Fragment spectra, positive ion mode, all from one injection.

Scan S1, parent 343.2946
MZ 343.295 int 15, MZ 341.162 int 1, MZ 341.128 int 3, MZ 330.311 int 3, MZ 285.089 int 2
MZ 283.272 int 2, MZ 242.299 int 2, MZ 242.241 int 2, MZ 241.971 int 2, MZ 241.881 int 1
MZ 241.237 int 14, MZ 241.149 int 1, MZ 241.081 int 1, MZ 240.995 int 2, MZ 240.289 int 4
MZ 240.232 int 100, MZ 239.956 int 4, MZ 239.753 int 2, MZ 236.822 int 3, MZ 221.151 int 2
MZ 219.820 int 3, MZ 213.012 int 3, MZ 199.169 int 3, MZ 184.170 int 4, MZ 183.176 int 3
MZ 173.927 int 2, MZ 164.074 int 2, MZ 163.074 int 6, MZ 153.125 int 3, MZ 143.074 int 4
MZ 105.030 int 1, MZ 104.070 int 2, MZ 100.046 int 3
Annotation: Ion formula C19H39N2O3+; adduct and structure open. Likely class: Carboxylic acids and derivatives. This scan alone may not settle the call. Confidence 0.98. Retention time: 5.3 min.

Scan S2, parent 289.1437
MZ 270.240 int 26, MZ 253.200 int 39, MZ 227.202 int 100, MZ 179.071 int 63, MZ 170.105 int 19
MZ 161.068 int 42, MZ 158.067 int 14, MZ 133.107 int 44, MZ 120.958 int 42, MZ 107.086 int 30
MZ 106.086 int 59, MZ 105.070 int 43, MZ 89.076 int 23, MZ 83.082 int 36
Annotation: Fragments with one fitting formula: 107.086 C8H11+, 106.086 C4H12NO2+, 105.070 C8H9+. Retention time: 5.4 min.

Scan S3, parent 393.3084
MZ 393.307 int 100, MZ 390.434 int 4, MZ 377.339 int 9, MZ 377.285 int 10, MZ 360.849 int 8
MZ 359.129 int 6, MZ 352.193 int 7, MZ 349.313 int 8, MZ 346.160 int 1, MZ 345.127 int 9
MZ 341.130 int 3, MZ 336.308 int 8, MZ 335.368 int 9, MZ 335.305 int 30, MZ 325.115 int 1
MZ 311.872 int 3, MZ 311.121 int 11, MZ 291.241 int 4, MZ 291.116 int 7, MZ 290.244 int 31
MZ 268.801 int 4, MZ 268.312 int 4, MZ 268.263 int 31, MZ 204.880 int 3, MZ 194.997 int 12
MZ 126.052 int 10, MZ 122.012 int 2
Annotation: [M+Na]+ of C21H42N2O3; a weak lead is Myristamidopropyl betaine, CCCCCCCCCCCCCC(=O)NCCC[N+](C)(C)CC(=O)[O-] or something close to it. Retention time: 5.4 min.

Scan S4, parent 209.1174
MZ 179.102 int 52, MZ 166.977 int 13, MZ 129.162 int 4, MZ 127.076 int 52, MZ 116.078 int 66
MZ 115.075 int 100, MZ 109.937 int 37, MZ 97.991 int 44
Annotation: Ion C12H17O3+, likely [M+H]+ of C12H16O3; structure open. Much of the strong signal is not assigned to this ion. Retention time: 5.5 min.

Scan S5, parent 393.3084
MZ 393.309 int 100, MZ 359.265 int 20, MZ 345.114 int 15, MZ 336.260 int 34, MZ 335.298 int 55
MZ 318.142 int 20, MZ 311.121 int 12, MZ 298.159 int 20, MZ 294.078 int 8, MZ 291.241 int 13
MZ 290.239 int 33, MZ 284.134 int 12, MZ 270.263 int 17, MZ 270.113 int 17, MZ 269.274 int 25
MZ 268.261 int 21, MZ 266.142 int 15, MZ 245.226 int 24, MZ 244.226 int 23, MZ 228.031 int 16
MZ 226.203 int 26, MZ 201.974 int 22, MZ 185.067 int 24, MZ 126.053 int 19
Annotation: Ion formula probably C21H42N2NaO3+. This ion alone may not settle the call. Retention time: 5.5 min.

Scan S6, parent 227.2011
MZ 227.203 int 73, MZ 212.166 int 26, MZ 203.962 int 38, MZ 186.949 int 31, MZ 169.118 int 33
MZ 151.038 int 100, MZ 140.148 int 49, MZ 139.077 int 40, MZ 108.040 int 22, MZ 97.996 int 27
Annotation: Ion formula probably C14H27O2+. This scan alone may not settle the call. Much of the strong signal is not assigned to this ion. Retention time: 5.5 min.

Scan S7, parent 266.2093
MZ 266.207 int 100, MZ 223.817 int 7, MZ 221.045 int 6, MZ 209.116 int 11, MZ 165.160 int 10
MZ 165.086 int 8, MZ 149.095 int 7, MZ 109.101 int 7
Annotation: Ion formula probably C14H29NNaO2+. This ion alone may not settle the call. Retention time: 5.6 min.

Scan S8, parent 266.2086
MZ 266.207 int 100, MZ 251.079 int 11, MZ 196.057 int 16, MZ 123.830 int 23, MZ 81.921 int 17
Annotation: Ion formula probably C14H29NNaO2+. This ion alone may not settle the call. Retention time: 5.6 min.

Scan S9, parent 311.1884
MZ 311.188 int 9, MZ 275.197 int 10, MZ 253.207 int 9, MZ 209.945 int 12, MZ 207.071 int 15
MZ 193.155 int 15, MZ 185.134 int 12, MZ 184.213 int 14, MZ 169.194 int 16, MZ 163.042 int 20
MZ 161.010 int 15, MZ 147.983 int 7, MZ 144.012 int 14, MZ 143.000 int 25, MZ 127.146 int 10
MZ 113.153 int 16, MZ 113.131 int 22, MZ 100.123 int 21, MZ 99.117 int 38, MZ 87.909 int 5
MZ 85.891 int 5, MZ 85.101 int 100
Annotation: [M+H]+ of C14H30O5S; a weak lead is C12-ae1s (tentative), CCCCCCCCCCCCOCCOS(=O)(=O)O or something close to it. This ion alone may not settle the call. Confidence 0.54. Retention time: 5.6 min.

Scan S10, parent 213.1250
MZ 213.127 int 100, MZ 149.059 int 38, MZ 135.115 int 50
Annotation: Ion formula C13H18NaO+; adduct and structure open. This ion alone may not settle the call. Retention time: 5.6 min.

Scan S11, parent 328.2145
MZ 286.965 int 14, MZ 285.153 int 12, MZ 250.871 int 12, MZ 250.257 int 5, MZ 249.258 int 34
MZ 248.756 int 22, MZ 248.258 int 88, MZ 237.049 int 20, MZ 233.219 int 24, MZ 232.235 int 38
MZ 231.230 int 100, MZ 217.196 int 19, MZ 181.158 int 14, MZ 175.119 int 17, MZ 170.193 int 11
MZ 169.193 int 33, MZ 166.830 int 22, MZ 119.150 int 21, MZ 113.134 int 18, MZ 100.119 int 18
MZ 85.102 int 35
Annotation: Precursor loses SO3 to 248.258. Fragments with one fitting formula: 169.193 C12H25+, 85.102 C6H13+. Retention time: 5.7 min.

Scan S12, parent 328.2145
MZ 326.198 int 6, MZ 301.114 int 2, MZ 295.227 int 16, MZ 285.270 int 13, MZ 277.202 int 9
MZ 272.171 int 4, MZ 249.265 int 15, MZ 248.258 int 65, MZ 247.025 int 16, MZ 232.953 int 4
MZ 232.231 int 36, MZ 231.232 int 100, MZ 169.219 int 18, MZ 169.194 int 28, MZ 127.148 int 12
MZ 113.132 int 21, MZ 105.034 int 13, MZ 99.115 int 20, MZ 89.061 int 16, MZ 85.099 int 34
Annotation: Precursor loses SO3 to 248.258. Fragments with one fitting formula: 169.194 C12H25+, 127.148 C9H19+, 113.132 C8H17+, 99.115 C7H15+, 89.061 C4H9O2+. Commonly read as 89.061 (polyethylene glycol unit), though other structures fit. Retention time: 5.7 min.

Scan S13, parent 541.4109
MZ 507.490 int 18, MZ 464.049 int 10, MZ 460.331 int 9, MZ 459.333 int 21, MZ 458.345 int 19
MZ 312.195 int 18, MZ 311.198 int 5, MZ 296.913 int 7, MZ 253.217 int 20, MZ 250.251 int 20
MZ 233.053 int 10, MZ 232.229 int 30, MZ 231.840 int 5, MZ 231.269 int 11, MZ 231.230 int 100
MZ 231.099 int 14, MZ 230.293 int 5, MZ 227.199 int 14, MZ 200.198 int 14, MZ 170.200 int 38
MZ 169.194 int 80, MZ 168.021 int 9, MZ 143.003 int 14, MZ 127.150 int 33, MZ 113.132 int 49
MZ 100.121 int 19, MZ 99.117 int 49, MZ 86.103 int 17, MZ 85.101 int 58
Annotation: Fragments with one fitting formula: 169.194 C12H25+, 113.132 C8H17+, 99.117 C7H15+, 85.101 C6H13+. Retention time: 5.7 min.

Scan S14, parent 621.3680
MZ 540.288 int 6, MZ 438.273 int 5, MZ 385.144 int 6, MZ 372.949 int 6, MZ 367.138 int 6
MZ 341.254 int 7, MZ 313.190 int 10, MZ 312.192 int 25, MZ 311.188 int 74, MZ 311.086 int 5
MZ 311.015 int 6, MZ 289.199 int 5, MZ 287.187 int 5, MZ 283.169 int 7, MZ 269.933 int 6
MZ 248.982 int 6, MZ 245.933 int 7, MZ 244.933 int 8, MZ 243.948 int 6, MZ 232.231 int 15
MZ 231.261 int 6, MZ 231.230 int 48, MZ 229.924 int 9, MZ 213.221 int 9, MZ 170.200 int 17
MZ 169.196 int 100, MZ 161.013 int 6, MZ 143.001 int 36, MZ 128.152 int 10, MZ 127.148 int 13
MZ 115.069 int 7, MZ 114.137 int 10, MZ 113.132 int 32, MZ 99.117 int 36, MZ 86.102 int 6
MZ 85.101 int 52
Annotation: Ion formula probably C28H61O10S2+. Likely class: Organic sulfuric acids and derivatives. Confidence 0.77. Retention time: 5.7 min.

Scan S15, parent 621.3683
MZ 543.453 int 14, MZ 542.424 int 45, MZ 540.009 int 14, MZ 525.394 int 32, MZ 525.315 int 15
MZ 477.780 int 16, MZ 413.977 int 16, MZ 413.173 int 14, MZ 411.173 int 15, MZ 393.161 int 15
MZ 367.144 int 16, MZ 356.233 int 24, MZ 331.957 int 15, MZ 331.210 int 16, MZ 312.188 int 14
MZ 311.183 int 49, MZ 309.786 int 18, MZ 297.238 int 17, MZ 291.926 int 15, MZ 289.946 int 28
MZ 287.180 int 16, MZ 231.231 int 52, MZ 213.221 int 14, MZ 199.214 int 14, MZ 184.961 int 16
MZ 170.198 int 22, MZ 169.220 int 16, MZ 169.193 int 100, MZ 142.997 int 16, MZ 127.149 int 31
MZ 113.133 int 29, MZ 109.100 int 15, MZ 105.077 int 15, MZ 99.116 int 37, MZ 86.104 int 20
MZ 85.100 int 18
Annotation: Ion formula probably C28H61O10S2+. This scan alone may not settle the call. Much of the strong signal is not assigned to this ion. Retention time: 5.7 min.

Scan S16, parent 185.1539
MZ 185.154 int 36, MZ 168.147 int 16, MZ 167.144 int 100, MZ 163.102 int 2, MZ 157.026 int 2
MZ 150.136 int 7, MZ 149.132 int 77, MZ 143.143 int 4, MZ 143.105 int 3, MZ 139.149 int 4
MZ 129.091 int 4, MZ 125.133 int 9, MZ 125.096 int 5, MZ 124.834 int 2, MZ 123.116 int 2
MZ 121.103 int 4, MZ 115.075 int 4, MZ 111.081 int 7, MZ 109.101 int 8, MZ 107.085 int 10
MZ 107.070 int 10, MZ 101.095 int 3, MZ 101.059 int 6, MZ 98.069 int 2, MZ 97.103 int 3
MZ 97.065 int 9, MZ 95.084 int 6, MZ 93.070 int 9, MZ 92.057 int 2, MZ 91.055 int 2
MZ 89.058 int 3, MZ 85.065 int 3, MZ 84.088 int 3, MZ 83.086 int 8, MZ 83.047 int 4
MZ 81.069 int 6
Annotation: Precursor loses H2O to 167.144, 2 H2O to 149.132. Likely delta-Undecalactone, CCCCCCC1CCCC(=O)O1 or a close isomer (C11H20O2, [M+H]+). Likely class: Lactones. Confidence 0.89. Retention time: 5.7 min.
Possible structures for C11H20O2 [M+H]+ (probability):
- delta-Undecalactone, CCCCCCC1CCCC(=O)O1: 0.39
- CCCCCCC1(C)CCC(=O)O1: 0.07
- not listed: 0.54

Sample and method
Organism listed for the study: Homo sapiens
Acquired on: maXis
Study design: Personal beauty products brought in by volunteers were analysed by LC-MS/MS to catalogue ingredients that later appear on skin. The products were sampled before the study (T0) and when volunteers returned to their normal routine (weeks 7-9). Each run is one product from one volunteer.
Material: personal beauty product
Method: UPLC-Q-TOF maXis positive mode
Dataset: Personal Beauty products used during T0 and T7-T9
